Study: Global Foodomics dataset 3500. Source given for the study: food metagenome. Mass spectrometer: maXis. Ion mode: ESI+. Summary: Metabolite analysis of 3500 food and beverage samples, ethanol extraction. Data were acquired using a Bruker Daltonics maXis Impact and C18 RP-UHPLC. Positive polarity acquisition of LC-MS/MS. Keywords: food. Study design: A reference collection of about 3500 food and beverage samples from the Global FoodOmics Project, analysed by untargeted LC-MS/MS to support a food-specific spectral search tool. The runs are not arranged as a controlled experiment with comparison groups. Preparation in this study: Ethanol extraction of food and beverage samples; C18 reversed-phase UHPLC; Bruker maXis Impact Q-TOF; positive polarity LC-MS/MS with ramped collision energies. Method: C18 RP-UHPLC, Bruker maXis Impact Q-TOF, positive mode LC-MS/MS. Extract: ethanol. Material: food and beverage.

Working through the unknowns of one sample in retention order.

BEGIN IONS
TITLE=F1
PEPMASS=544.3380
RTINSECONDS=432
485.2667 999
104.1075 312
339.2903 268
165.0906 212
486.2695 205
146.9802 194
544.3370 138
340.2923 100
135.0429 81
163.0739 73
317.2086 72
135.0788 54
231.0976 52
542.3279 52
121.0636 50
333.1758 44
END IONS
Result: Composition C26H52NNaO7P+; not identified further.

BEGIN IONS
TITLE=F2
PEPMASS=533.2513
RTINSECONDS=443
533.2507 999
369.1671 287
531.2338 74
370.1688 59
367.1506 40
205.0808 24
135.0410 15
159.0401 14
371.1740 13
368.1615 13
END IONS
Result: Tentative formulas, best first: C30H38NaO7+ (score 0.22, explains 97%). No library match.

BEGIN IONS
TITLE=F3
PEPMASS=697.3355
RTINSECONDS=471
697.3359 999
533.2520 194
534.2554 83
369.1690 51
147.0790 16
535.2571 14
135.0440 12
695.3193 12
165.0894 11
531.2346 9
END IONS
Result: Tentative formulas, best first: C42H49O9+ (score 0.12, explains 100%). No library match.

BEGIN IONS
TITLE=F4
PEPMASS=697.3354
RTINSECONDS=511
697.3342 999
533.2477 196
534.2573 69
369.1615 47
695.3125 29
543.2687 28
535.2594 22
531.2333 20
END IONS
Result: Tentative formulas, best first: C42H49O9+ (score 0.10, explains 100%). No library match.

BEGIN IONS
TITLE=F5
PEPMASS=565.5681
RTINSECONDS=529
282.2797 999 C18H36NO+
310.3109 892 C20H40NO+
299.3072 222
311.3145 199
327.3378 197 C20H43N2O+
281.2943 163 C18H37N2+
309.3261 114 C20H41N2+
565.5628 113 C36H73N2O2+ (precursor)
283.2826 93
328.3396 63
300.3061 55
END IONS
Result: Tentatively N-[2-(hexadecanoylamino)ethyl]octadecanamide, CCCCCCCCCCCCCCCCCC(=O)NCCNC(=O)CCCCCCCCCCCCCCC or a related isomer (C36H72N2O2, [M+H]+). Likely class: Fatty Acyls.
Possible structures for C36H72N2O2 [M+H]+ (probability): 43% N-[2-(hexadecanoylamino)ethyl]octadecanamide, CCCCCCCCCCCCCCCCCC(=O)NCCNC(=O)CCCCCCCCCCCCCCC | 57% none of these

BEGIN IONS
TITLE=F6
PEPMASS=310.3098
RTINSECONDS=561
310.3095 999 C20H40NO+ (precursor)
72.0446 212 C3H6NO+
114.0901 179 C6H12NO+ (loss of C14H28)
128.1060 149 C7H14NO+ (loss of C13H26)
142.1218 100 C8H16NO+ (loss of C12H24)
156.1386 91 C9H18NO+ (loss of C11H22)
184.1696 50 C11H22NO+ (loss of C9H18)
END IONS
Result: Likely the lipid FA 18:1 amide of dimethylamine (C20H39NO, [M+H]+).

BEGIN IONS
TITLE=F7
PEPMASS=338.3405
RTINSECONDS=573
256.2626 999 C16H34NO+ (loss of C6H10)
338.3424 221 C22H44NO+ (precursor)
257.2661 155
336.3250 40
END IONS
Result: [M+H]+ of C22H43NO; probably N-cyclohexylhexadecanamide, CCCCCCCCCCCCCCCC(=O)NC1CCCCC1 or a near isomer. Likely class: Fatty Acyls.
Possible structures for C22H43NO [M+H]+ (probability): 74% N-cyclohexylhexadecanamide, CCCCCCCCCCCCCCCC(=O)NC1CCCCC1 | 26% none of these

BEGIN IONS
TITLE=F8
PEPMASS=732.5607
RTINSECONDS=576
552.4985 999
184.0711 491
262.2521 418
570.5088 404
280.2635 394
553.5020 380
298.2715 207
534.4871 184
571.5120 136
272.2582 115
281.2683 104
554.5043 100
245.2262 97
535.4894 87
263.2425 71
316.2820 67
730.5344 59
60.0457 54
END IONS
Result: Losses from the precursor: C6H10O5 to 570.5088, C6H12O6 to 552.4985. Small ions: 60.0457 C2H6NO+. Formula: undetermined. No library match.

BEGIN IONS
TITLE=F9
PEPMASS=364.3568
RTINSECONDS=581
364.3572 999 C24H46NO+ (precursor)
282.2778 167 C18H36NO+ (loss of C6H10)
121.1008 111 C9H13+
83.0848 106 C6H11+
135.1151 99 C10H15+
142.1223 87 C8H16NO+
149.1302 71 C11H17+
128.1050 65 C7H14NO+
111.0792 63 C7H11O+
109.1002 61 C8H13+
114.0889 59 C6H12NO+
97.1000 58 C7H13+
111.1164 57 C8H15+
95.0849 52 C7H11+
100.0761 51 C5H10NO+
240.2650 51 C16H34N+ (loss of C8H12O)
212.2030 50
153.1282 48
END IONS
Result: A weak lead: FA 18:1 amide of cyclohexylamine, C24H45NO, [M+H]+.

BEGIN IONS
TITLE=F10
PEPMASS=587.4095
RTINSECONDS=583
163.0380 999 C9H7O3+
191.1780 548 C14H23+
189.1626 429 C14H21+
407.3663 376 C30H47+ (loss of C9H8O4)
203.1776 280 C15H23+
217.1932 188 C16H25+
109.1000 162 C8H13+
149.1318 145 C11H17+
147.1155 135 C11H15+
205.1943 134 C15H25+
135.1157 131 C10H15+
119.0840 130 C9H11+
161.1313 127 C12H17+
408.3701 125
164.0405 121
215.1774 120 C16H23+
271.2424 114 C20H31+
245.2253 103 C18H29+
END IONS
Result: Best ion formula, uncertain: C39H55O4+.

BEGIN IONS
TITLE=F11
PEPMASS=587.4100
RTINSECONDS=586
163.0379 999 C9H7O3+
191.1790 475 C14H23+
189.1628 450 C14H21+
407.3666 408 C30H47+ (loss of C9H8O4)
203.1784 263 C15H23+
217.1941 172 C16H25+
109.1004 170 C8H13+
135.1158 156 C10H15+
205.1945 150 C15H25+
215.1783 146 C16H23+
147.1160 144 C11H15+
408.3709 127
149.1314 119 C11H17+
121.0996 117 C9H13+
119.0847 114 C9H11+
164.0414 105
201.1626 105 C15H21+
161.1314 101 C12H17+
END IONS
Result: Best ion formula, uncertain: C39H55O4+.

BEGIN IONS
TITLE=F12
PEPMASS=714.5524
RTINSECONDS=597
262.2523 999 C18H32N+
516.4772 233 C34H62NO2+ (loss of C6H14O7)
263.2553 203
534.4877 163 C34H64NO3+ (loss of C6H12O6)
575.5038 160 C37H67O4+ (loss of C3H9NO5)
280.2631 146 C18H34NO+
250.2521 103 C17H32N+
517.4807 90
535.4941 76
272.2587 72 C16H34NO2+
696.5439 67
504.4781 63 C33H62NO2+
576.5068 62
518.4901 58 C34H64NO2+ (loss of C6H12O7)
245.2257 44 C18H29+
END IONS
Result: A weak lead: HexCer 34:2;O3, C40H75NO9, [M+H]+.

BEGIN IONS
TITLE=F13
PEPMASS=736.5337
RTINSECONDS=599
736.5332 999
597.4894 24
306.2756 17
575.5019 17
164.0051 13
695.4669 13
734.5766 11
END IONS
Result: Best ion formula, uncertain: C40H75NNaO9+. This scan alone may not settle the call.

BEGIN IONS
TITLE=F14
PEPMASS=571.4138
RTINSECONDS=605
147.0417 999 C9H7O2+
191.1776 554 C14H23+
189.1619 397 C14H21+
407.3668 383 C30H47+ (loss of C9H8O3)
203.1795 365 C15H23+
571.4173 245
215.1764 230 C16H23+
147.1164 195 C11H15+
205.1938 188 C15H25+
121.0995 174 C9H13+
217.1972 168
133.0990 154 C10H13+
135.1147 147 C10H15+
161.1318 143 C12H17+
149.1311 141 C11H17+
269.2244 141 C20H29+
109.1003 137 C8H13+
177.1614 134 C13H21+
END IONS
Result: Best ion formula, uncertain: C39H55O3+.

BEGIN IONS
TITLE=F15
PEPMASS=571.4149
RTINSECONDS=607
147.0435 999 C9H7O2+
191.1775 479 C14H23+
189.1640 405 C14H21+
407.3672 284 C30H47+ (loss of C9H8O3)
203.1785 274 C15H23+
571.4162 190 C39H55O3+ (precursor)
161.1299 176 C12H17+
109.1003 155 C8H13+
217.1933 153 C16H25+
135.1150 146 C10H15+
147.1162 145 C11H15+
149.1324 130 C11H17+
107.0838 126 C8H11+
408.3701 123
121.1011 118 C9H13+
123.1146 116 C9H15+
201.1639 108 C15H21+
391.3354 107 C29H43+ (loss of C10H12O3)
END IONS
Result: Best ion formula, uncertain: C39H55O3+.

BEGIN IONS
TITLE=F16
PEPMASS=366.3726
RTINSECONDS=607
284.2940 999 C18H38NO+ (loss of C6H10)
366.3724 269 C24H48NO+ (precursor)
285.2970 179
END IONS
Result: Tentatively N-cyclohexyloctadecanamide, CCCCCCCCCCCCCCCCCC(=O)NC1CCCCC1 or a related isomer (C24H47NO, [M+H]+).
Possible structures for C24H47NO [M+H]+ (probability): 66% N-cyclohexyloctadecanamide, CCCCCCCCCCCCCCCCCC(=O)NC1CCCCC1 | 34% none of these

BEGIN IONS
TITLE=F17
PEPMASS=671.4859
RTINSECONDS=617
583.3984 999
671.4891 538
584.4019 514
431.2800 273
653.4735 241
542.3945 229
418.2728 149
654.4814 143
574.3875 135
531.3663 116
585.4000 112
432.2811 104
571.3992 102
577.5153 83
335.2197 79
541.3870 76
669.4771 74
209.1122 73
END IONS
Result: Losses from the precursor: H2O to 653.4735. Formula: undetermined. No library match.

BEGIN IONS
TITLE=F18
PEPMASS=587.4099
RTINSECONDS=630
163.0378 999 C9H7O3+
189.1636 484 C14H21+
191.1784 405 C14H23+
203.1784 308 C15H23+
407.3661 290 C30H47+ (loss of C9H8O4)
161.1323 173 C12H17+
217.1943 148 C16H25+
147.1155 139 C11H15+
215.1782 137 C16H23+
205.1950 134 C15H25+
121.1012 131 C9H13+
107.0849 130 C8H11+
109.1001 130 C8H13+
163.1480 129 C12H19+
201.1635 114 C15H21+
95.0860 114 C7H11+
135.1164 114 C10H15+
149.1313 112 C11H17+
END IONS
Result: Best ion formula, uncertain: C39H55O4+.

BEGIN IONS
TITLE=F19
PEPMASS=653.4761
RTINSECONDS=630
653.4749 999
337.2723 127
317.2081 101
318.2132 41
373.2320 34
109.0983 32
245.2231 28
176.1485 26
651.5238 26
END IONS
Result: Best ion formula, uncertain: C39H66NaO6+.

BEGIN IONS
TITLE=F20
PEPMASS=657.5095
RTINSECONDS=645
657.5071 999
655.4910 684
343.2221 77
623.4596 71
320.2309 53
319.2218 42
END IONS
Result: Best ion formula, uncertain: C39H70NaO6+. This scan alone may not settle the call.

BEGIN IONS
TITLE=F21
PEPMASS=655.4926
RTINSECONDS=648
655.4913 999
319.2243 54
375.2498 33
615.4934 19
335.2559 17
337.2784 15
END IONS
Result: Best ion formula, uncertain: C39H68NaO6+. This scan alone may not settle the call.

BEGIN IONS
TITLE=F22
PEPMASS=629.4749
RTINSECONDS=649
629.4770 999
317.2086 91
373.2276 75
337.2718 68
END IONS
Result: Best ion formula, uncertain: C37H66NaO6+.

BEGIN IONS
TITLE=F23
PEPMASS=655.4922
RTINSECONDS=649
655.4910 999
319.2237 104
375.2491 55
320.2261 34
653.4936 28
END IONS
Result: Best ion formula, uncertain: C39H68NaO6+. This scan alone may not settle the call.

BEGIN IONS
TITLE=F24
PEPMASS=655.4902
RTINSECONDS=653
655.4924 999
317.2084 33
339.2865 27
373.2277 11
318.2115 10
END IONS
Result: Best ion formula, uncertain: C39H68NaO6+.

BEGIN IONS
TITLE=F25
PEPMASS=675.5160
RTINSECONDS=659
545.3830 999 C31H54NaO6+ (loss of C8H18O)
675.5182 563 C39H72NaO7+ (precursor)
546.3804 257
657.5045 135 C39H70NaO6+ (loss of H2O)
547.3820 96
433.2854 67 C24H42NaO5+
673.4990 52
339.2817 47 C19H40NaO3+
533.3799 41 C30H54NaO6+ (loss of C9H18O)
END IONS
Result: Best ion formula, uncertain: C39H72NaO7+.
